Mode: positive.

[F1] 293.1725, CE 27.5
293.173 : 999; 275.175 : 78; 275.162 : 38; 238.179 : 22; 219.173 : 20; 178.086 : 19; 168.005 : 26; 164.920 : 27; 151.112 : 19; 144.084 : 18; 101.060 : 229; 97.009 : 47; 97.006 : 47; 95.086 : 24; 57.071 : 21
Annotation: By mass alone: 151.112 C10H15O+, 101.060 C5H9O2+, 95.086 C7H11+. The spectrum may be mixed. Eluted at 1.0 min.

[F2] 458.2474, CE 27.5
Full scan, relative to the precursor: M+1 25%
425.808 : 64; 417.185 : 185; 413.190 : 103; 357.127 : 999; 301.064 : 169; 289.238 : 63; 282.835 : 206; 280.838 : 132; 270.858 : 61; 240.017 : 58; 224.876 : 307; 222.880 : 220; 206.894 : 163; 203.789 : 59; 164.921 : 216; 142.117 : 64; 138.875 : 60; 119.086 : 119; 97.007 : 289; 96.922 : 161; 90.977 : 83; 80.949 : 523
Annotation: Precursor loses C2H7N to 413.190. By mass alone: 119.086 C9H11+. Eluted at 1.2 min.

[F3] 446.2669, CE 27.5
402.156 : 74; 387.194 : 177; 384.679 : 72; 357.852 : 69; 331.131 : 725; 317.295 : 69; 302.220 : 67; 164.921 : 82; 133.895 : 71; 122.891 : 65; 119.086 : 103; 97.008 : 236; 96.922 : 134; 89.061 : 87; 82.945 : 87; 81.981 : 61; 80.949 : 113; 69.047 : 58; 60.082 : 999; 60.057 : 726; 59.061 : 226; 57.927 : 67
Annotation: Precursor loses C3H9N to 387.194. By mass alone: 119.086 C9H11+. Eluted at 1.3 min.

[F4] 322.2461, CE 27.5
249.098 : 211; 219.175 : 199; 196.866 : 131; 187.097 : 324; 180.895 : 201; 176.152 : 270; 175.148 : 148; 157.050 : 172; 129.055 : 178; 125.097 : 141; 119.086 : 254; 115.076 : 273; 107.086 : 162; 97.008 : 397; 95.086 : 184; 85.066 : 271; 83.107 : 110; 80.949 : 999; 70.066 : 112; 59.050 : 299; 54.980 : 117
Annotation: By mass alone: 125.097 C8H13O+, 119.086 C9H11+, 115.076 C6H11O2+, 107.086 C8H11+, 95.086 C7H11+. The spectrum may be mixed. Eluted at 1.3 min.

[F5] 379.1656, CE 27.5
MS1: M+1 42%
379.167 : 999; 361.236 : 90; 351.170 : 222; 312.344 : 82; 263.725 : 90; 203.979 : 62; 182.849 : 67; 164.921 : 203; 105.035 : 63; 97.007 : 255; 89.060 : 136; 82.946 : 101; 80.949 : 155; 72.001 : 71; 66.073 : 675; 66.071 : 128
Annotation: Precursor loses CO to 351.170. By mass alone: 89.060 C4H9O2+. Often a marker: 89.060 (polyethylene glycol unit); isomers are possible. Eluted at 1.3 min.

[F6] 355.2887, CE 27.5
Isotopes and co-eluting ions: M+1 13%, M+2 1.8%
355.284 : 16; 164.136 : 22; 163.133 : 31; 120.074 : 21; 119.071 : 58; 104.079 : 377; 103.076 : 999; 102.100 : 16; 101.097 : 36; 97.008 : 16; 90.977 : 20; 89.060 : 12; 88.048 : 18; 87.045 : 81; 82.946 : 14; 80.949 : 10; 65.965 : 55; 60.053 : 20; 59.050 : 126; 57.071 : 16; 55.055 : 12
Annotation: Tentatively CCCCOCCOCCOCOCCOCCOCCCC (C17H36O6, [M+NH4]+). The selected precursor is its M+1 isotope peak. Eluted at 1.3 min.

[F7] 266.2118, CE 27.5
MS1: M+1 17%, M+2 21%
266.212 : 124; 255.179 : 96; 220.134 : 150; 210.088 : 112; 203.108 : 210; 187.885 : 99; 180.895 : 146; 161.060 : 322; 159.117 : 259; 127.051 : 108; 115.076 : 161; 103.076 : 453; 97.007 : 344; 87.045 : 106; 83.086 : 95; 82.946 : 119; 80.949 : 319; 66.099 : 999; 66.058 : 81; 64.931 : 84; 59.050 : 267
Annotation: By mass alone: 115.076 C6H11O2+, 103.076 C5H11O2+. Eluted at 1.5 min.

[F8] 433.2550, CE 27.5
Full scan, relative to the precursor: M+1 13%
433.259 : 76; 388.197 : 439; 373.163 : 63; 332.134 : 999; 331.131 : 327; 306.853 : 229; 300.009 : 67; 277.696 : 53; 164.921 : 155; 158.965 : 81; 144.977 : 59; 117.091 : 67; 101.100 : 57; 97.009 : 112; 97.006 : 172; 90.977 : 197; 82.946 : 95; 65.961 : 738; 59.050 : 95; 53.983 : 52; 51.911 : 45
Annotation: Precursor loses C2H7N to 388.197. By mass alone: 117.091 C6H13O2+. Eluted at 1.6 min.

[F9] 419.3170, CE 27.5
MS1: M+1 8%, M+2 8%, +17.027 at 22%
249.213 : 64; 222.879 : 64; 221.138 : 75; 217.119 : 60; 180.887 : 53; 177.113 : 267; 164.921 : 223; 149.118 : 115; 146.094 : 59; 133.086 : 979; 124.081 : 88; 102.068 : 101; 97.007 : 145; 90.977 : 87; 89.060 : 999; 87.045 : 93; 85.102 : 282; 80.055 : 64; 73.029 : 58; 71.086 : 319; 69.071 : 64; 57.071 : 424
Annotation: By mass alone: 149.118 C7H17O3+, 133.086 C6H13O3+, 89.060 C4H9O2+. Often a marker: 133.086 (polyethylene glycol unit), 89.060 (polyethylene glycol unit); isomers are possible. Eluted at 1.9 min.

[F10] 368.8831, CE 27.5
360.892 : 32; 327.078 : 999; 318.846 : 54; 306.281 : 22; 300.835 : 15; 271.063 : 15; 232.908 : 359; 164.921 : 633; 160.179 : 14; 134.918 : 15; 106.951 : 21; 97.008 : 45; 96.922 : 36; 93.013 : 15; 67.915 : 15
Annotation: Likely inorganic or metal-containing ion. The spectrum may be mixed. Eluted at 2.1 min.

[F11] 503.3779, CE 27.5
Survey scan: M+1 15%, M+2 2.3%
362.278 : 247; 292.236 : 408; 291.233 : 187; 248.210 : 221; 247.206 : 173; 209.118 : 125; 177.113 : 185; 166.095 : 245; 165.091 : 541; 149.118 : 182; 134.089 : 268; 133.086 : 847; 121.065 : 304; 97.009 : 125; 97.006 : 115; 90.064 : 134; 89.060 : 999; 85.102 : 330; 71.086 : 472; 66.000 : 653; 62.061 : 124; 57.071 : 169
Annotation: Tentatively CCCCCCCCCc1ccc(OCCOCCOCCOCCOCCOCCO)cc1 or a related isomer (C27H48O7, [M+NH4]+). Class: Phenol ethers. The selected precursor is its M+1 isotope peak. Eluted at 2.5 min.

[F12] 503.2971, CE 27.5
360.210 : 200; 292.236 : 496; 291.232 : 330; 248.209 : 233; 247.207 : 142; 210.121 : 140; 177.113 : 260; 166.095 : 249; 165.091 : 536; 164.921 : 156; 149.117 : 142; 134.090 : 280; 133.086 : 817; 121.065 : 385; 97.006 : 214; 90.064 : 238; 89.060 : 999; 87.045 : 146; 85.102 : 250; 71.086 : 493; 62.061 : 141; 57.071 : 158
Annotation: Tentative formulas, best first: C24H43N2O9+ (60% of fragment height). By mass alone: 165.091 C10H13O2+, 149.117 C7H17O3+, 133.086 C6H13O3+, 121.065 C8H9O+, 89.060 C4H9O2+, 87.045 C4H7O2+. Often a marker: 133.086 (polyethylene glycol unit), 89.060 (polyethylene glycol unit); isomers are possible. The spectrum may be mixed. Eluted at 2.5 min.

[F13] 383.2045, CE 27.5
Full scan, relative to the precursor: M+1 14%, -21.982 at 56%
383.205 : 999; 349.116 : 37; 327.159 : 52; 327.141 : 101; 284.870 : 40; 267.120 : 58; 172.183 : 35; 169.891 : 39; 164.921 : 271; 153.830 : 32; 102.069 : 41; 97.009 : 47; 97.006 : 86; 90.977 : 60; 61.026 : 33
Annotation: Tentative composition C18H32NaO7+. Eluted at 2.9 min.

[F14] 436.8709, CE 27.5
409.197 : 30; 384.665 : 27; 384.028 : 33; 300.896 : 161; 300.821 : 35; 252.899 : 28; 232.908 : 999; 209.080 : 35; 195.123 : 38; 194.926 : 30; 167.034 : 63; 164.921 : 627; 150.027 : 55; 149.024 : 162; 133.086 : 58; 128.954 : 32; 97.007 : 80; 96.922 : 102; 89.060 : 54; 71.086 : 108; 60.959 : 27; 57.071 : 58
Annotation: By mass alone: 133.086 C6H13O3+, 89.060 C4H9O2+. The spectrum may be mixed. Eluted at 4.4 min.

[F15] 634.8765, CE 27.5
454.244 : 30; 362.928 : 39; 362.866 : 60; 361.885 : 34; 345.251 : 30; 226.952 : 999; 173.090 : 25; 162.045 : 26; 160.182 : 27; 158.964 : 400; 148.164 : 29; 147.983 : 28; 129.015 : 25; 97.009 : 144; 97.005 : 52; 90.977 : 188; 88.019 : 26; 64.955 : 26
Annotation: Likely inorganic or metal-containing ion. Eluted at 5.2 min.

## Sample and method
Species: Homo sapiens
Acquired on: Thermo Q Exactive Orbitrap
Strain: TERT-hWA
Time: day 6
Material: Adipocyte spheroids
Extract: ACN phase
Method: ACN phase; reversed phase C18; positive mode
Treatment: adipogenic differentiation cocktail
Data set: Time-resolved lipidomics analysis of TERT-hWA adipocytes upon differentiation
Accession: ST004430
